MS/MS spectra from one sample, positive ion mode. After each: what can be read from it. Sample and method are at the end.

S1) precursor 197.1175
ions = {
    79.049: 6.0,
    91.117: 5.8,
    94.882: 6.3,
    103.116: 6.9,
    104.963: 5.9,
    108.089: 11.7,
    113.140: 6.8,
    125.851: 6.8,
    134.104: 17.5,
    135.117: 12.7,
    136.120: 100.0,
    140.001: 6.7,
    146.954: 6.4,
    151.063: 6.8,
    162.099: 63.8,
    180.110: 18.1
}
Ion formula C11H17O3+; adduct and structure open. A better scan would help confirm this. Much of the strong signal is not assigned to this ion. RT 124 s.

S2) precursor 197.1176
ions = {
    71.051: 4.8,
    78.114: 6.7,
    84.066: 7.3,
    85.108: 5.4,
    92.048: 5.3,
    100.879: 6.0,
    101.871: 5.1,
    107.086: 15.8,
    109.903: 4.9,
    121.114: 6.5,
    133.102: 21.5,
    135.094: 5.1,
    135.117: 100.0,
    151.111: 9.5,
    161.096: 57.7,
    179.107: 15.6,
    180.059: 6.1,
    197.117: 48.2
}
[M+H]+ of C11H16O3, probably Loliolide, CC1(C)CC(O)CC2(C)OC(=O)C=C12. (p = 0.78). RT 150 s.
Possible structures for C11H16O3 [M+H]+ (probability): Loliolide, CC1(C)CC(O)CC2(C)OC(=O)C=C12: 0.78; 8-hydroxy-5,5-dimethyl-4-oxatricyclo[5.2.1.02,6]decan-3-one, CC1(C)OC(=O)C2C3CC(O)C(C3)C21: 0.03; not listed: 0.19
Assigned peaks: 197.117 C11H17O3+ precursor; 179.107 C11H15O2+ (H2O lost); 161.096 C11H13O+ (2 H2O lost); 151.111 C10H15O+ (CH2O2 lost); 135.117 C10H15+ (CH2O3 lost); 133.102 C10H13+ (CH2O2 + H2O lost); 107.086 C8H11+ (C3H6O3 lost)

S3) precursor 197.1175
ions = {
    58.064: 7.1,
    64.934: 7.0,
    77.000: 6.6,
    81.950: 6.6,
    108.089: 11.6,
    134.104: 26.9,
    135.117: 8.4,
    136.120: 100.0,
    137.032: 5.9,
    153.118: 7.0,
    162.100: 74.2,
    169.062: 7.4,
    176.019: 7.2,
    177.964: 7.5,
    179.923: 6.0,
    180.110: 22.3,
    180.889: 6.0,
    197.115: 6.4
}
Ion formula C11H17O3+; adduct and structure open. A better scan would help confirm this. Much of the strong signal is not assigned to this ion. RT 126 s.

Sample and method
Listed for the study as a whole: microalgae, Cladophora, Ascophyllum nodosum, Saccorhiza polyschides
Instrument: LTQ Orbitrap
Material: microalgal culture extract
Strain: CCAP 941-6
Extract: ethyl acetate
Data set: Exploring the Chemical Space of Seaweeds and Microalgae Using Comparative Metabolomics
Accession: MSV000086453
